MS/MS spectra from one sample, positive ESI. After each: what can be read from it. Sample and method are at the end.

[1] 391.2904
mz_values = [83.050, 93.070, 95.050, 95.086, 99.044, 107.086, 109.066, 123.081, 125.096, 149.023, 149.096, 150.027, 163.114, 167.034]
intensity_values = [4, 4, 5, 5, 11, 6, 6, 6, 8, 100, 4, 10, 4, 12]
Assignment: Low-mass fragments fit 107.086 C8H11+, 99.044 C5H7O2+, 95.086 C7H11+. No formula scored well. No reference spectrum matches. Retention time: 4.2 min.

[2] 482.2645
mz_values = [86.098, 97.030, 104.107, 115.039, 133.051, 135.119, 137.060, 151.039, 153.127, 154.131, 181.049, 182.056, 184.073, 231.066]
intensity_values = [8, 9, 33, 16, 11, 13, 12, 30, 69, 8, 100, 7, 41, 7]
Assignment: Low-mass fragments fit 153.127 C10H17O+, 137.060 C8H9O2+, 133.051 C6H5N4+, 115.039 C5H7O3+, 104.107 C5H14NO+. Tentative formulas, best first: C27H36N3O5+ 0.42. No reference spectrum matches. Retention time: 2.6 min.

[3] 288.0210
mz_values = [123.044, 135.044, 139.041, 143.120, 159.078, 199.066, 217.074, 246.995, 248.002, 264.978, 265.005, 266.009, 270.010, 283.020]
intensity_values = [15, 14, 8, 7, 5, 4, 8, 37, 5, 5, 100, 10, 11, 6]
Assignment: Neutral losses: H2O to 270.010. No formula scored well. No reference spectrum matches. Retention time: 1.0 min.

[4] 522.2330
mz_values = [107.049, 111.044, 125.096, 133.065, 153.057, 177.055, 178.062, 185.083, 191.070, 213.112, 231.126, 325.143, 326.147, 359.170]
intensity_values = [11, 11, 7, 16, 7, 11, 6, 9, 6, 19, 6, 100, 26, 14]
label = ["C7H7O+", "C6H7O2+", "", "C9H9O+", "", "C10H9O3+", "", "", "C11H11O3+", "C11H17O4+", "", "C20H21O4+", "", "C17H27O8+"]
Assignment: Ion C26H36NO10+, likely [M+NH4]+ of C26H32O10; structure open. A better scan would help confirm this. Confidence 0.82. Retention time: 3.7 min.
Possible structures for C26H32O10 [M+NH4]+ (probability): Myricatomentoside I, COc1c2ccc(c1OC1OC(CO)C(O)C(O)C1O)CCCCC(=O)CCc1ccc(O)c(c1)O2, p=13%; COc1cc2ccc1Oc1cc(ccc1O)CCC(OC1OC(CO)C(O)C(O)C1O)CC(=O)CC2, p=5%; something else, p=82%

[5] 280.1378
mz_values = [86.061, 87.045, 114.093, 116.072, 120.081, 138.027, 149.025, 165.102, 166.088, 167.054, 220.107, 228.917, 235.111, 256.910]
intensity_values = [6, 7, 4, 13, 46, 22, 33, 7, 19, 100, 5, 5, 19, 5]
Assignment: Low-mass fragments fit 120.081 C8H10N+. No formula scored well. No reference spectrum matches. Retention time: 1.3 min.

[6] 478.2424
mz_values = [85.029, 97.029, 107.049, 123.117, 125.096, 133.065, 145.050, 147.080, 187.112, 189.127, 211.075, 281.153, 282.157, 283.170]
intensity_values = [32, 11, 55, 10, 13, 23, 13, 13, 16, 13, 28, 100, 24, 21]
label = ["C4H5O2+", "C5H5O2+", "C7H7O+", "C9H15+", "", "C9H9O+", "C6H9O4+", "C10H11O+", "C13H15O+", "C13H17O+", "C14H11O2+", "C19H21O2+", "", "C19H23O2+"]
Assignment: Tentatively Aceroside I, OCC1OC(Oc2ccc3cc2Oc2ccc(cc2)CCC(O)CCCC3)C(O)C(O)C1O or a related isomer (C25H32O8, [M+NH4]+). Confidence 0.51. Retention time: 3.3 min.
Possible structures for C25H32O8 [M+NH4]+ (probability): Aceroside I, OCC1OC(Oc2ccc3cc2Oc2ccc(cc2)CCC(O)CCCC3)C(O)C(O)C1O, p=20%; Aceroside B1, OCC1OC(Oc2ccc3cc2Oc2ccc(cc2)CCCCC(O)CC3)C(O)C(O)C1O, p=10%; OCC1OC(Oc2cc3ccc2Oc2ccc(cc2)CCC(O)CCCC3)C(O)C(O)C1O, p=3%; something else, p=67%

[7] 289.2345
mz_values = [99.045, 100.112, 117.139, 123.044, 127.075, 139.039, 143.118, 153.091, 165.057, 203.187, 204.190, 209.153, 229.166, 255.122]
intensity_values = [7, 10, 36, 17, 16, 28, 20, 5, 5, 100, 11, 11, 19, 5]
label = ["C5H7O2+", "C6H14N+", "C6H17N2+", "C7H7O2+", "C7H11O2+", "", "C7H15N2O+", "", "", "C9H23N4O+ (loss of C3H6N2O)", "", "", "C10H21N4O2+ (loss of C2H8N2)", ""]
Assignment: Tentative composition C12H29N6O2+. Confidence 0.58. Retention time: 2.2 min.
Possible structures for C12H28N6O2 [M+H]+ (probability): CN(C)NC(=O)NCCCCCCNC(=O)NN(C)C, p=38%; CC(C)(C)C(CNC(=O)C(N)CN)NC(=O)C(N)CN, p=8%; NCCNC(=O)NCCCCCCNC(=O)NCCN, p=7%; something else, p=47%

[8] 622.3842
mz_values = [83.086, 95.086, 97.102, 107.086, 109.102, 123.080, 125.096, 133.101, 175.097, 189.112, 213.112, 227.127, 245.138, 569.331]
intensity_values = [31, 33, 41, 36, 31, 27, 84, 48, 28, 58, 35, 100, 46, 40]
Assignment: Low-mass fragments fit 133.101 C10H13+, 109.102 C8H13+, 107.086 C8H11+, 97.102 C7H13+, 95.086 C7H11+, 83.086 C6H11+. Tentative formulas, best first: C36H52N3O6+ 0.15. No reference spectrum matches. Retention time: 4.5 min.

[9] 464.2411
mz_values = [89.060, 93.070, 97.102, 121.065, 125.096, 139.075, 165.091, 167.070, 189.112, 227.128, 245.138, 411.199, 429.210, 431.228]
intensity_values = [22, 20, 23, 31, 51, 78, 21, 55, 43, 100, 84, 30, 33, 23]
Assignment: Tentative formulas, best first: C21H39NO8P+ 0.60. The first would be C21H38NO8P as [M+H]+. Under C21H39NO8P+: fragments: 245.138 C12H21O5+, 227.128 C12H19O4+, 189.112 C9H17O4+, 167.070 C9H11O3+, 165.091 C10H13O2+, 139.075 C8H11O2+, 121.065 C8H9O+, 97.102 C7H13+, 93.070 C7H9+, 89.060 C4H9O2+. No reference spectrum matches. Retention time: 3.5 min.

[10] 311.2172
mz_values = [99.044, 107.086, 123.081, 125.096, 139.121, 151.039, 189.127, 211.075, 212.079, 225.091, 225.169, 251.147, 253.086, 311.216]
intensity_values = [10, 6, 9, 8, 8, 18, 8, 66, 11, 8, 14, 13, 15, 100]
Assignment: Low-mass fragments fit 107.086 C8H11+, 99.044 C5H7O2+. No formula scored well. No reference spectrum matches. Retention time: 2.2 min.

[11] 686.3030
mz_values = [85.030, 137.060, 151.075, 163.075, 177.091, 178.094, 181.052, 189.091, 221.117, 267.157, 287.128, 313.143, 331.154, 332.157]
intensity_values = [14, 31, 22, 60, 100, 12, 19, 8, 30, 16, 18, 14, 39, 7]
label = ["", "C8H9O2+", "C9H11O2+", "C10H11O2+", "C11H13O2+", "", "C12H7NO+•", "C12H13O2+", "C13H17O3+", "", "C17H19O4+", "C19H21O4+", "C19H23O5+", ""]
Assignment: Tentatively COc1cc(C2Oc3c(OC)cc(CCCOC4OC(CO)C(O)C(O)C4O)cc3C2COC2OC(C)C(O)C(O)C2O)ccc1O or a related isomer (C32H44O15, [M+NH4]+). Class: 2-arylbenzofuran flavonoids. Confidence 0.53. Retention time: 2.6 min.
Possible structures for C32H44O15 [M+NH4]+ (probability): COc1cc(C2Oc3c(OC)cc(CCCO)cc3C2COC2OC(COC3OC(C)C(O)C(O)C3O)C(O)C(O)C2O)ccc1O, p=18%; COc1cc(C2Oc3c(OC)cc(CCCOC4OC(CO)C(O)C(O)C4O)cc3C2COC2OC(C)C(O)C(O)C2O)ccc1O, p=14%; COc1cc(C2Oc3c(OC)cc(CCCO)cc3C2COC2OC(CO)C(O)C(O)C2O)ccc1OC1OC(C)C(O)C(O)C1O (in silico), p=6%; something else, p=62%

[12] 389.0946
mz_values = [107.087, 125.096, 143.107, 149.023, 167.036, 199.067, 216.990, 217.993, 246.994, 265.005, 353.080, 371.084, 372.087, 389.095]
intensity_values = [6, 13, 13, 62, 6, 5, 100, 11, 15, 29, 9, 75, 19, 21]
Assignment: Neutral losses: H2O to 371.084. Low-mass fragments fit 143.107 C8H15O2+. No formula scored well. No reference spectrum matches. Retention time: 1.0 min.

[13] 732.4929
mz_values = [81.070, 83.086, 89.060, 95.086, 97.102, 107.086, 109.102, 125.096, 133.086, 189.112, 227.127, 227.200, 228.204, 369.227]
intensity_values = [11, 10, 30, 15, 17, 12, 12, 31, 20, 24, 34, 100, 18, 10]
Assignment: Low-mass fragments fit 133.086 C6H13O3+, 109.102 C8H13+, 107.086 C8H11+, 97.102 C7H13+, 95.086 C7H11+, 89.060 C4H9O2+, 83.086 C6H11+, 81.070 C6H9+. No formula scored well. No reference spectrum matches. Retention time: 5.2 min.

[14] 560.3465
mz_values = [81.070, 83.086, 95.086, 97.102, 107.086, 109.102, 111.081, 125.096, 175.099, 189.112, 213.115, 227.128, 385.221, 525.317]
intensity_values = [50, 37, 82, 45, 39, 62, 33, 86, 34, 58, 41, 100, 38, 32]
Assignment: Low-mass fragments fit 111.081 C7H11O+, 109.102 C8H13+, 107.086 C8H11+, 97.102 C7H13+, 95.086 C7H11+, 83.086 C6H11+, 81.070 C6H9+. No formula scored well. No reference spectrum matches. Retention time: 5.1 min.

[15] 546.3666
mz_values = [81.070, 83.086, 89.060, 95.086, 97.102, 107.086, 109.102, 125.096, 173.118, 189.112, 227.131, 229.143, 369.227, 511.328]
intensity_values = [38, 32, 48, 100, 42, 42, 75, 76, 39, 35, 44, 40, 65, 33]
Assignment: Low-mass fragments fit 173.118 C9H17O3+, 109.102 C8H13+, 107.086 C8H11+, 97.102 C7H13+, 95.086 C7H11+, 89.060 C4H9O2+, 83.086 C6H11+, 81.070 C6H9+. No formula scored well. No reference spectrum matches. Retention time: 5.1 min.

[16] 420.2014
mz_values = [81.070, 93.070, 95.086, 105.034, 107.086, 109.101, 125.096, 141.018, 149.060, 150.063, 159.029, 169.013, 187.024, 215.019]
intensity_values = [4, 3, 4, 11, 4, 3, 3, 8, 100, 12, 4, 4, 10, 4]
label = ["", "", "C7H11+", "C7H5O+", "", "", "", "C6H5O4+", "C9H9O2+", "", "", "C7H5O5+", "C7H7O6+", ""]
Assignment: [M+NH4]+ of C22H26O7; best candidate, uncertain: 2-[2-[2-(2-benzoyloxyethoxy)ethoxy]ethoxy]ethyl benzoate, O=C(OCCOCCOCCOCCOC(=O)c1ccccc1)c1ccccc1. Class: Benzene and substituted derivatives. A better scan would help confirm this. Confidence 0.65. Retention time: 5.0 min.
Possible structures for C22H26O7 [M+NH4]+ (probability): 2-[2-[2-(2-benzoyloxyethoxy)ethoxy]ethoxy]ethyl benzoate, O=C(OCCOCCOCCOCCOC(=O)c1ccccc1)c1ccccc1, p=65%; something else, p=35%

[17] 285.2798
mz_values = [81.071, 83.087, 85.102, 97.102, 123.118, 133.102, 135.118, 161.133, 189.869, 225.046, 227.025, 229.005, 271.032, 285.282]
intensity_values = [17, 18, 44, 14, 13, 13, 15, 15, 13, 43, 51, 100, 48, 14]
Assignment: Tentative composition C18H37O2+. Much of the strong signal is not assigned to this ion. Retention time: 0.5 min.

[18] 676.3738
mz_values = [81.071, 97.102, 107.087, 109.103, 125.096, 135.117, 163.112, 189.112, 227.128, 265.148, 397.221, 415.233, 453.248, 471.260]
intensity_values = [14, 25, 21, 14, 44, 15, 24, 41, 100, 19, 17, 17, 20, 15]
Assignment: Low-mass fragments fit 163.112 C11H15O+, 135.117 C10H15+, 97.102 C7H13+, 81.071 C6H9+. No formula scored well. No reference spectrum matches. Retention time: 4.8 min.

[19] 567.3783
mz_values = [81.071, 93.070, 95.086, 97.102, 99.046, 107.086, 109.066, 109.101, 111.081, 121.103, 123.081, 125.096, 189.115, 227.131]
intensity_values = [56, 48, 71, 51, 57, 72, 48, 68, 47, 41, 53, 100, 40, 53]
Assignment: Low-mass fragments fit 111.081 C7H11O+, 109.101 C8H13+, 107.086 C8H11+, 97.102 C7H13+, 95.086 C7H11+, 93.070 C7H9+. No formula scored well. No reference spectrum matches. Retention time: 5.0 min.

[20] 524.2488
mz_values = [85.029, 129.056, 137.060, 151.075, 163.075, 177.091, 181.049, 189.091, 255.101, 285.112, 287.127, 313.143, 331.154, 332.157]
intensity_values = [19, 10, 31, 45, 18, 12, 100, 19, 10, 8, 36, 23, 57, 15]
label = ["C4H5O2+", "", "C8H9O2+", "C9H11O2+", "C10H11O2+", "C11H13O2+", "C9H9O4+", "C12H13O2+", "C16H15O3+", "C17H17O4+", "C17H19O4+", "C19H21O4+", "C19H23O5+", ""]
Assignment: Tentatively COc1ccc(C2Oc3c(OC)cc(CCCO)cc3C2COC2OC(C)C(O)C(O)C2O)cc1O or a related isomer (C26H34O10, [M+NH4]+). Class: 2-arylbenzofuran flavonoids. Confidence 0.52. Retention time: 2.8 min.
Possible structures for C26H34O10 [M+NH4]+ (probability): Icariside E4, COc1cc(C2Oc3c(OC)cc(CCCO)cc3C2CO)ccc1OC1OC(C)C(O)C(O)C1O, p=30%; Dihydrodehydrodiconiferyl alcohol 9-O-, COc1cc(C2Oc3c(OC)cc(CCCO)cc3C2COC2OC(C)C(O)C(O)C2O)ccc1O, p=7%; COc1ccc(C2Oc3c(OC)cc(CCCO)cc3C2COC2OC(C)C(O)C(O)C2O)cc1O, p=3%; something else, p=60%

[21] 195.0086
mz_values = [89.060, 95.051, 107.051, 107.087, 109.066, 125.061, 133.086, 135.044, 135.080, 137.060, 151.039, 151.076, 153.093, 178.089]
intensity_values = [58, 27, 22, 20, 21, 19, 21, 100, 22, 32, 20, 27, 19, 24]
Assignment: No formula scored well. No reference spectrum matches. Retention time: 1.0 min.

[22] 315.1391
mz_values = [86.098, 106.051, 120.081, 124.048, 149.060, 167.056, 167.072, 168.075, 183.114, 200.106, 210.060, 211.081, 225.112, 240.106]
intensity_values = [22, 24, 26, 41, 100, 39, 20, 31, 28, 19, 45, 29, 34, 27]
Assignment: Neutral losses: C2H5NO2 to 240.106. Low-mass fragments fit 167.056 C6H7N4O2+, 120.081 C8H10N+. No formula scored well. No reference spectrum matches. Retention time: 0.6 min.

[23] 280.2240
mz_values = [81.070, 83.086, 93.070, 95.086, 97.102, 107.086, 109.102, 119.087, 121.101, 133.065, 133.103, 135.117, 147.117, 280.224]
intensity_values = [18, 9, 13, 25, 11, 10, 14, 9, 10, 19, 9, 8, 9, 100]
label = ["C6H9+", "C6H11+", "C7H9+", "C7H11+", "C7H13+", "C8H11+", "C8H13+", "", "C9H13+", "", "", "C10H15+", "C11H15+", "C15H31NNaO2+ precursor"]
Assignment: A weak lead: FA 12:0 amide of isopropanolamine, C15H31NO2, [M+Na]+. This ion alone may not settle the call. Confidence 0.67. Retention time: 5.1 min.

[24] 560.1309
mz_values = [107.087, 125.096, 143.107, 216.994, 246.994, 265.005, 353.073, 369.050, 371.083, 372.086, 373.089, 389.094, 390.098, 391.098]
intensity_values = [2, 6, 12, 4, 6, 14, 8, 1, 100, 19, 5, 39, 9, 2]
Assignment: Low-mass fragments fit 143.107 C8H15O2+. No formula scored well. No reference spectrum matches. Retention time: 1.0 min.

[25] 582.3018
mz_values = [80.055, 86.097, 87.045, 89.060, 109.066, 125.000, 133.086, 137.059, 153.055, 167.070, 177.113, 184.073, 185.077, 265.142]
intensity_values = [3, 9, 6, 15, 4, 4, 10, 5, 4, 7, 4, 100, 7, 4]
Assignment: Low-mass fragments fit 133.086 C6H13O3+, 89.060 C4H9O2+, 87.045 C4H7O2+, 86.097 C5H12N+. No formula scored well. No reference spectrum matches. Retention time: 3.5 min.

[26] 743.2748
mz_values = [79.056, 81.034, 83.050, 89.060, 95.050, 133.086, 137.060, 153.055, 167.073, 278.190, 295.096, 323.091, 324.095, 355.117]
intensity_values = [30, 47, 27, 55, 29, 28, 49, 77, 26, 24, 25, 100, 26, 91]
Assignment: Low-mass fragments fit 153.055 C8H9O3+, 133.086 C6H13O3+, 95.050 C6H7O+, 89.060 C4H9O2+, 83.050 C5H7O+, 81.034 C5H5O+. No formula scored well. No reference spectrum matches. Retention time: 3.9 min.

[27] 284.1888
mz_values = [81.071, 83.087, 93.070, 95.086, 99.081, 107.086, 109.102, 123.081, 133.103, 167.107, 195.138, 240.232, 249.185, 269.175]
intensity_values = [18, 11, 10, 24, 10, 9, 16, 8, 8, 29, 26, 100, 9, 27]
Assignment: Low-mass fragments fit 109.102 C8H13+, 107.086 C8H11+, 95.086 C7H11+, 93.070 C7H9+, 81.071 C6H9+. No formula scored well. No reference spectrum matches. Retention time: 5.0 min.

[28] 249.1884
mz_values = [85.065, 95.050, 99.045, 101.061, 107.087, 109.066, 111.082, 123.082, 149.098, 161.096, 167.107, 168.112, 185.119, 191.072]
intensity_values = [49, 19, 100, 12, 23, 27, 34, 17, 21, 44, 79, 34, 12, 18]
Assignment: No formula scored well. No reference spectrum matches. Retention time: 1.5 min.

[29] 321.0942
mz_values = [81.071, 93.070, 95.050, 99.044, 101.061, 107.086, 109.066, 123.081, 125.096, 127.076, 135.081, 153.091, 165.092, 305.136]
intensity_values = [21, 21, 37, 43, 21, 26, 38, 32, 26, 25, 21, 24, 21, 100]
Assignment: Low-mass fragments fit 165.092 C10H13O2+, 127.076 C7H11O2+, 107.086 C8H11+, 99.044 C5H7O2+, 95.050 C6H7O+, 93.070 C7H9+, 81.071 C6H9+. No formula scored well. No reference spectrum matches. Retention time: 2.5 min.

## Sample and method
Listed for the study as a whole: Homo sapiens, environmental samples
MS platform: Orbitrap (Q-Exactive)
Study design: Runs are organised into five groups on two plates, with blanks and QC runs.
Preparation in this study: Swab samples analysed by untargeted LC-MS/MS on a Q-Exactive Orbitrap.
Run details: material: swab
